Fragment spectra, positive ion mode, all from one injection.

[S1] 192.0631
(65.0372,0.22)[C5H5+]  (121.0273,1.00)[C7H5O2+ loss of C3H5NO]  (121.9851,0.15)  (131.0474,0.10)[C9H7O+ loss of CH3NO2]  (131.0816,0.11)  (134.0634,0.10)  (148.0735,0.11)[C9H10NO+ loss of CO2]  (162.0521,0.50)  (168.9802,0.10)  (192.0624,0.28)[precursor]
Interpretation: Ion C10H10NO3+, likely [M+H]+ of C10H9NO3; structure open. This scan alone may not settle the call. (p = 0.74). Retention time: 3.3 min.

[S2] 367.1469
(91.0537,0.28)[C7H7+]  (115.0364,0.10)  (118.0618,0.23)  (130.0630,0.23)[C9H8N+]  (142.0620,0.17)  (144.0746,0.12)  (146.0576,1.00)  (156.0798,0.16)[C11H10N+]  (182.0778,0.12)  (188.0683,0.28)[C11H10NO2+]
Interpretation: Ion formula probably C17H23N2O7+. (p = 0.55). Retention time: 3.6 min.

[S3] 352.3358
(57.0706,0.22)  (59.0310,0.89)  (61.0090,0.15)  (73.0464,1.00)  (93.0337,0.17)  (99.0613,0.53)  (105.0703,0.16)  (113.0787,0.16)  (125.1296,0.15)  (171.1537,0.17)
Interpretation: Small ions: 93.0337 C6H5O+. Retention time: 3.7 min.

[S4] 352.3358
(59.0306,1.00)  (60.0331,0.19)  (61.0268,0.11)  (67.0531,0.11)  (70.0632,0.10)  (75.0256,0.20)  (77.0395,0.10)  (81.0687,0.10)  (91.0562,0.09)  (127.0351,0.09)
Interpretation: Small ions: 81.0687 C6H9+, 67.0531 C5H7+, 61.0268 C2H5O2+. Retention time: 3.8 min.

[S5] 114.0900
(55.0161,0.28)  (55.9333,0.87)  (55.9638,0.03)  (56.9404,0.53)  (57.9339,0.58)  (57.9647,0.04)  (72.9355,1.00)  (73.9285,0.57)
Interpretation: Likely inorganic or metal-containing ion. (p = 0.80). Retention time: 3.8 min.

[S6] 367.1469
(132.0784,0.21)  (146.0569,0.38)  (188.0703,1.00)[C11H10NO2+]  (189.0691,0.54)[C15H9+]  (205.0939,0.39)  (206.0968,0.29)  (230.0782,0.80)[C13H12NO3+]  (231.0796,0.38)  (247.1084,0.21)  (350.1198,0.28)[C17H20NO7+ loss of NH3]
Interpretation: Ion C17H23N2O7+, likely [M+H]+ of C17H22N2O7; structure open. This scan alone may not settle the call. (p = 0.91). Retention time: 3.7 min.
Chance of each structure for C17H22N2O7 [M+H]+: O=C(O)C(Cc1c[nH]c2ccccc12)NC1OC(CO)C(O)C(O)C1O, p=0.04; 1-beta-D-Glucopyranosyl-L-tryptophan, NC(Cc1cn(C2OC(CO)C(O)C(O)C2O)c2ccccc12)C(=O)O, p=0.03; N-(1-Deoxy-1-fructosyl)tryptophan, O=C(O)C(Cc1c[nH]c2ccccc12)NCC1(O)OC(CO)C(O)C1O, p=0.03; NC(Cc1c[nH]c2ccccc12)C(=O)OCC1OC(O)C(O)C(O)C1O, p=0.03; not listed, p=0.87

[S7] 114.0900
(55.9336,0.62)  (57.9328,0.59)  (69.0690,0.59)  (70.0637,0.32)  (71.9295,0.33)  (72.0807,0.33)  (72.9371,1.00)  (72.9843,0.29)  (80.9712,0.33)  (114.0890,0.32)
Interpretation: The ion is C6H12NO+. This scan alone may not settle the call. Some main peaks are unassigned, so the spectrum may be mixed. Retention time: 3.5 min.

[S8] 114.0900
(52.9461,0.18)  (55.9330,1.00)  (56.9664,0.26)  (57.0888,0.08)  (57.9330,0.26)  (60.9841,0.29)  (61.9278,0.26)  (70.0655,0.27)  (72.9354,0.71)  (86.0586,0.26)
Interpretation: Likely inorganic or metal-containing ion. (p = 0.80). Retention time: 3.7 min.

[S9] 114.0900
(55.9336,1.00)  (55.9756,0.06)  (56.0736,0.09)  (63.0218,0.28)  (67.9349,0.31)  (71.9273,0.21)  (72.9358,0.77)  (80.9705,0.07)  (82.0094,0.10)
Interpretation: Ion formula probably C6H12NO+. This scan alone may not settle the call. Some main peaks are unassigned, so the spectrum may be mixed. Retention time: 3.6 min.

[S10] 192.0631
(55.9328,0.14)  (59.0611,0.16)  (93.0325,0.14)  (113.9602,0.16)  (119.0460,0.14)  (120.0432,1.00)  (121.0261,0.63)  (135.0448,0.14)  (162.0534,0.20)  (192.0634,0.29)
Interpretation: Ion formula probably C10H10NO3+. This scan alone may not settle the call. Retention time: 3.8 min.

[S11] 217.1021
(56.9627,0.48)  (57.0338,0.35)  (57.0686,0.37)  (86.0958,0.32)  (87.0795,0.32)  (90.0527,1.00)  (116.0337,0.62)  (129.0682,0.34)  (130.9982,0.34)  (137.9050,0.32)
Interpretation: Small ions: 129.0682 C10H9+, 57.0686 C4H9+, 57.0338 C3H5O+. Retention time: 3.1 min.

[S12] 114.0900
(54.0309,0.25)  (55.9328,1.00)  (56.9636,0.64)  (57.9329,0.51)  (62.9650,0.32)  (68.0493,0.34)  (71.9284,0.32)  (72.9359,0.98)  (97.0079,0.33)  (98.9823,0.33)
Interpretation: Likely inorganic or metal-containing ion. (p = 0.80). Retention time: 3.4 min.

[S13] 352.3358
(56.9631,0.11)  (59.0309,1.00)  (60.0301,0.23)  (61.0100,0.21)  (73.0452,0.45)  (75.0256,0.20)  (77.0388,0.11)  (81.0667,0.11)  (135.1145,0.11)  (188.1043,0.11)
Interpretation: Small ions: 77.0388 C6H5+. Retention time: 3.5 min.

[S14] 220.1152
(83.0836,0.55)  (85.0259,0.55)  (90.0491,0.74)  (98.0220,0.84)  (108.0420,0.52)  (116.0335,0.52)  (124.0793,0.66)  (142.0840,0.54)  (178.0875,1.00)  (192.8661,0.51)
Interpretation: Ion formula probably C9H18NO5+. Some main peaks are unassigned, so the spectrum may be mixed. Retention time: 3.3 min.

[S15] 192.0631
(65.0378,0.11)[C5H5+]  (119.0182,0.09)  (119.0474,0.10)[C8H7O+ loss of C2H3NO2]  (120.0417,0.21)  (121.0267,1.00)[C7H5O2+ loss of C3H5NO]  (121.0892,0.14)  (126.8967,0.09)  (134.0574,0.17)  (162.0531,0.61)[C9H8NO2+ loss of CH2O]  (163.0524,0.10)
Interpretation: Ion C10H10NO3+, likely [M+H]+ of C10H9NO3; structure open. This scan alone may not settle the call. (p = 0.76). Retention time: 3.5 min.

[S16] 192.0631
(53.0375,0.25)[C4H5+]  (65.0375,1.00)[C5H5+]  (72.9368,0.32)  (77.0370,0.25)[C6H5+]  (79.0525,0.40)[C6H7+]  (89.0380,0.24)[C7H5+]  (92.0592,0.25)  (93.0327,0.48)[C6H5O+ loss of C4H5NO2]  (121.0266,0.24)[C7H5O2+ loss of C3H5NO]  (146.0573,0.23)
Interpretation: Ion C10H10NO3+, likely [M+H]+ of C10H9NO3; structure open. This scan alone may not settle the call. (p = 0.75). Retention time: 3.5 min.

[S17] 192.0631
(72.9362,0.25)  (91.0532,0.27)[C7H7+]  (120.0424,0.60)[C7H6NO+ loss of C3H4O2]  (121.0270,0.94)[C7H5O2+ loss of C3H5NO]  (122.0311,0.25)  (134.0221,0.13)[C7H4NO2+ loss of C3H6O]  (134.0590,0.18)[C8H8NO+ loss of C2H2O2]  (150.9627,0.13)  (162.0534,1.00)[C9H8NO2+ loss of CH2O]  (192.0611,0.20)
Interpretation: Ion C10H10NO3+, likely [M+H]+ of C10H9NO3; structure open. This scan alone may not settle the call. (p = 0.75). Retention time: 3.5 min.

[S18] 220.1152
(56.0497,0.47)[C3H6N+]  (56.9631,1.00)  (56.9949,0.06)  (59.0486,0.46)[C3H7O+]  (67.0528,0.51)[C5H7+]  (70.0279,0.91)[C3H4NO+]  (81.0324,0.46)[C5H5O+]  (81.0708,0.05)  (98.0220,0.48)[C4H4NO2+]  (128.0602,0.39)
Interpretation: Ion C9H18NO5+, likely [M+H]+ of C9H17NO5; structure open. This scan alone may not settle the call. (p = 0.73). Retention time: 3.2 min.
Chance of each structure for C9H17NO5 [M+H]+: pantothenic acid, CC(C)(CO)C(O)C(=O)NCCC(=O)O, p=0.23; not listed, p=0.77

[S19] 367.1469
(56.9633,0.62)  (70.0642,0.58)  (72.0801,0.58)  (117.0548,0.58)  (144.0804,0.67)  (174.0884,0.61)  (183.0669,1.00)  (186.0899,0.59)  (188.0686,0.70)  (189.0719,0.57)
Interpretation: The ion is C17H23N2O7+. This scan alone may not settle the call. Retention time: 3.7 min.

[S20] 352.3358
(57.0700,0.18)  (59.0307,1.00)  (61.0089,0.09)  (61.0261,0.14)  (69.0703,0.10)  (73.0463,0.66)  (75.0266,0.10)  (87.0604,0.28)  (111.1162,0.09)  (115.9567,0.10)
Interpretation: Small ions: 111.1162 C8H15+, 69.0703 C5H9+, 57.0700 C4H9+. Retention time: 3.8 min.

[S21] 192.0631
(51.0237,0.19)  (56.9633,0.29)  (65.0378,1.00)[C5H5+]  (72.9347,0.10)  (77.0367,0.11)  (93.0319,0.30)[C6H5O+ loss of C4H5NO2]  (120.0444,0.10)[C7H6NO+ loss of C3H4O2]  (121.0283,0.22)[C7H5O2+ loss of C3H5NO]  (134.8929,0.11)  (135.0423,0.20)[C8H7O2+ loss of C2H3NO]
Interpretation: Ion formula probably C10H10NO3+. This scan alone may not settle the call. (p = 0.76). Retention time: 3.3 min.

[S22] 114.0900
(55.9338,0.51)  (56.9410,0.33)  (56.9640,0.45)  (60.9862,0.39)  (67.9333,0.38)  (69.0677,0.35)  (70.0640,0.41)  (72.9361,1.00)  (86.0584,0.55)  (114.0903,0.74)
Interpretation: Ion formula probably C6H12NO+. Some main peaks are unassigned, so the spectrum may be mixed. Retention time: 3.7 min.

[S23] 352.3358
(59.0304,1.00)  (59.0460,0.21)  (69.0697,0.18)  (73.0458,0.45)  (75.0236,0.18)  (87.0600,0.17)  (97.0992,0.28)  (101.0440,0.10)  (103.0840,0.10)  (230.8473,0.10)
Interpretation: Small ions: 69.0697 C5H9+. Retention time: 3.6 min.

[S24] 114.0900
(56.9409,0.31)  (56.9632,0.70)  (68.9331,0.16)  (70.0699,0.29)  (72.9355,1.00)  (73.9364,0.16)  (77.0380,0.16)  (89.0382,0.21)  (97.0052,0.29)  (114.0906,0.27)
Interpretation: Ion formula probably C6H12NO+. This scan alone may not settle the call. Some main peaks are unassigned, so the spectrum may be mixed. Retention time: 3.6 min.

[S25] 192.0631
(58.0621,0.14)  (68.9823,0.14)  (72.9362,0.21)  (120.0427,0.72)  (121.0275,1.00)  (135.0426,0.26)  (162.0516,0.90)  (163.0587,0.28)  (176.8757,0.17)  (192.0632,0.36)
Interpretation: Ion formula probably C10H10NO3+. This scan alone may not settle the call. Retention time: 3.4 min.

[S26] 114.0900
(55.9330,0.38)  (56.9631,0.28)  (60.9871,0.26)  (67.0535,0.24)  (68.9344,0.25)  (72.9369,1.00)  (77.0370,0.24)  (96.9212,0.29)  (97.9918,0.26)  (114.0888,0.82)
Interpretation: Small ions: 67.0535 C5H7+. Retention time: 3.4 min.

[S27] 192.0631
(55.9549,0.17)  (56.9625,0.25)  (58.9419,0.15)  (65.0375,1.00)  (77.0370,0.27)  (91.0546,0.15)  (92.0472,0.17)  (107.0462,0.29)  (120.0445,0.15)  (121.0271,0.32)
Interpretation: Ion formula probably C10H10NO3+. This scan alone may not settle the call. Retention time: 3.4 min.

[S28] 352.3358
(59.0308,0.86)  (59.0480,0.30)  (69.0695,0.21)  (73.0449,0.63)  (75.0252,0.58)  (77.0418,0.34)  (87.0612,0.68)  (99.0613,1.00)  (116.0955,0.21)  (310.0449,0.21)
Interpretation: Small ions: 69.0695 C5H9+, 59.0480 C3H7O+. Retention time: 3.3 min.

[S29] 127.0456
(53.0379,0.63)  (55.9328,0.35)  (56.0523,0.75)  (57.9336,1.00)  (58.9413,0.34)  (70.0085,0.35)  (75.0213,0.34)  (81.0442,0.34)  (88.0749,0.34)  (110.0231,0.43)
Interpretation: Small ions: 53.0379 C4H5+. Retention time: 3.2 min.

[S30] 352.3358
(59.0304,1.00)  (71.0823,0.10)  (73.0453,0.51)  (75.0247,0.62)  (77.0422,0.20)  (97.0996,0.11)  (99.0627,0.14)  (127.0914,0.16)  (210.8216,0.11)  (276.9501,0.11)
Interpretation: Small ions: 97.0996 C7H13+. Retention time: 3.5 min.

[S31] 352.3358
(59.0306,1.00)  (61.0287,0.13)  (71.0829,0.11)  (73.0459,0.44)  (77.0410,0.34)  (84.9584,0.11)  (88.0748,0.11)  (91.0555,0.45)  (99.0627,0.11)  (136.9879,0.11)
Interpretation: Small ions: 88.0748 C4H10NO+, 61.0287 C2H5O2+. Retention time: 3.7 min.

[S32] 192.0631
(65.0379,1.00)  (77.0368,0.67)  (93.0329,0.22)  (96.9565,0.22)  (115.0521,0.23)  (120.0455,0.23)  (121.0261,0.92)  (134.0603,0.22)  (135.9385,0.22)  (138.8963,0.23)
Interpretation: Ion formula probably C10H10NO3+. This scan alone may not settle the call. Some main peaks are unassigned, so the spectrum may be mixed. Retention time: 3.5 min.

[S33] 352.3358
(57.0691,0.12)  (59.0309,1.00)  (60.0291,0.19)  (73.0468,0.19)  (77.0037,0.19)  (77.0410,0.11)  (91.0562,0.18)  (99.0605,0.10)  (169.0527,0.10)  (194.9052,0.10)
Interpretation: Small ions: 57.0691 C4H9+. Retention time: 3.3 min.

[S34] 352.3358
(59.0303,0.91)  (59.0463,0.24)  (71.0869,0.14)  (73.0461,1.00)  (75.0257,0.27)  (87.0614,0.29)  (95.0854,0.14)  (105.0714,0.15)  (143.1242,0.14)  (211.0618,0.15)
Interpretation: Small ions: 95.0854 C7H11+. Retention time: 3.4 min.

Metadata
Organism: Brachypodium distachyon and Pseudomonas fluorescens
Instrument: 6520 Quadrupole Time-of-Flight LC/MS
Material: plant growth solution
Strain: Bd21 and SBW25
Project: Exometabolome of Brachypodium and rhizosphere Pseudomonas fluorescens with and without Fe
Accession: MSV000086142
